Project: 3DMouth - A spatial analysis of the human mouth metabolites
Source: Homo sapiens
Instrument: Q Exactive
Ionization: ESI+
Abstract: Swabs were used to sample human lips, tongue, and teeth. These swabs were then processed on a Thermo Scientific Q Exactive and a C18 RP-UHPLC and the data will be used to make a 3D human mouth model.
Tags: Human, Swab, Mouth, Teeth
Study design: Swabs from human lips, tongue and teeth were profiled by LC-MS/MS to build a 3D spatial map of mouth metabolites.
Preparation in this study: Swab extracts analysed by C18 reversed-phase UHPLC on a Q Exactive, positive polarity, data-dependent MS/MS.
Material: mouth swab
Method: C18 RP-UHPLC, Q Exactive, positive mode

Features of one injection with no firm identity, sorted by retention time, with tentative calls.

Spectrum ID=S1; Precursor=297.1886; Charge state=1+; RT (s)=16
    (103.0768 100) <C5H11O2+>
    (89.0601 87) <C4H9O2+>
    (133.0860 50)
    (253.1684 39)
    (87.0451 13) <C4H7O2+>
    (147.1027 12) <C7H15O3+>
    (252.8511 8)
    (213.0752 7)
    (84.9612 6)
    (93.9322 6)
    (107.0709 5) <C4H11O3+>
$$$$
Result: Ion C13H29O7+, likely [M+H]+ of C13H28O7; structure open. This scan alone may not settle the call. Estimated probability 0.83.
Structure candidates for C13H28O7 [M+H]+, most likely first: 0.38 hexaethylene glycol monomethyl ether, COCCOCCOCCOCCOCCOCCO; 0.62 something else

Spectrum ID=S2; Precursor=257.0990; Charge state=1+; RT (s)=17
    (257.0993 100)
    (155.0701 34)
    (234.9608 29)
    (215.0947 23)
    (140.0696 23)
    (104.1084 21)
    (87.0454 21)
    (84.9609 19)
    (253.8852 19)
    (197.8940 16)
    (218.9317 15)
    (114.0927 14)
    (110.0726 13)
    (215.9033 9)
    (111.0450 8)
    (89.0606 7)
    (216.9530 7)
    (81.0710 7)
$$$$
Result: Composition C10H18NaO6+; not identified further. Another ion of the same compound would help confirm this. Much of the strong signal is not assigned to this ion.

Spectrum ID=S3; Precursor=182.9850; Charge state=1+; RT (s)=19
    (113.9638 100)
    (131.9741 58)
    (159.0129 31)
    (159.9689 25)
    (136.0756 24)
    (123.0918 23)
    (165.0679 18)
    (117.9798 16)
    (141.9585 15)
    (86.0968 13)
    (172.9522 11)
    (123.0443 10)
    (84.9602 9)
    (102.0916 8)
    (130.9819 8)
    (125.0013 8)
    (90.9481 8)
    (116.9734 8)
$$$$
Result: Reads as inorganic or metal-containing ion. This scan alone may not settle the call. Estimated probability 0.78.

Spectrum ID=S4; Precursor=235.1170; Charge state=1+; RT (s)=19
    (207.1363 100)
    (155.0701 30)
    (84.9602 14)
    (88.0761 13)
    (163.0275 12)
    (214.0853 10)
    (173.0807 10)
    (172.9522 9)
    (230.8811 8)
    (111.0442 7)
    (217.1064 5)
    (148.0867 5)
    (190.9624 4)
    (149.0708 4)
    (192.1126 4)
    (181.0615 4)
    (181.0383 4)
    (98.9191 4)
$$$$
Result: Ion C10H19O6+, likely [M+H]+ of C10H18O6; structure open. Much of the strong signal is not assigned to this ion.

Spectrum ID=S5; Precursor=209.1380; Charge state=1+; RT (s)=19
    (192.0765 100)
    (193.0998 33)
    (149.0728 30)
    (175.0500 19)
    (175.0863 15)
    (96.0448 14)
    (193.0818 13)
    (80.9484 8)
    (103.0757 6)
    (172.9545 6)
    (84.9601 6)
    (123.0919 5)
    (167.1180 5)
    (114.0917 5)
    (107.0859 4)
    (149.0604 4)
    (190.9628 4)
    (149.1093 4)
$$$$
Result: Composition C9H21O5+; not identified further. This scan alone may not settle the call. Much of the strong signal is not assigned to this ion.

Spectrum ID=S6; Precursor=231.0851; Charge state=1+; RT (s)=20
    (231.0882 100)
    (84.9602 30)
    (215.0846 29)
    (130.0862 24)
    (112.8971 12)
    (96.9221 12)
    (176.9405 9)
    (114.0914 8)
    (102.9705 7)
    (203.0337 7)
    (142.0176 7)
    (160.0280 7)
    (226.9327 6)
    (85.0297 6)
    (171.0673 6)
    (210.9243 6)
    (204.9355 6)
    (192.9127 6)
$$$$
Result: Best ion formula, uncertain: C9H12N4NaO2+. Another ion of the same compound would help confirm this.

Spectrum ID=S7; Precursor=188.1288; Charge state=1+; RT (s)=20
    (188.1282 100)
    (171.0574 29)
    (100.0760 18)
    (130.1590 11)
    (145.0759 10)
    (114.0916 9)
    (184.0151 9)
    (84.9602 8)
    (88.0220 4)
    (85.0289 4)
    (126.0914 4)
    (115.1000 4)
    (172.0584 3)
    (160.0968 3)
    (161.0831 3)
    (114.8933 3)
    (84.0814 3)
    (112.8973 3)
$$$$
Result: Best ion formula, uncertain: C9H18NO3+.

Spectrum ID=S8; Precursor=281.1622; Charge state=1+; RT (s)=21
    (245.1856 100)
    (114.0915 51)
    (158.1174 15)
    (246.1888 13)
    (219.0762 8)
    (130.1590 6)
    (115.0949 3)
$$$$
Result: Mass differences fit HCl to 245.1856. Small ions: 130.1590 C8H20N+.
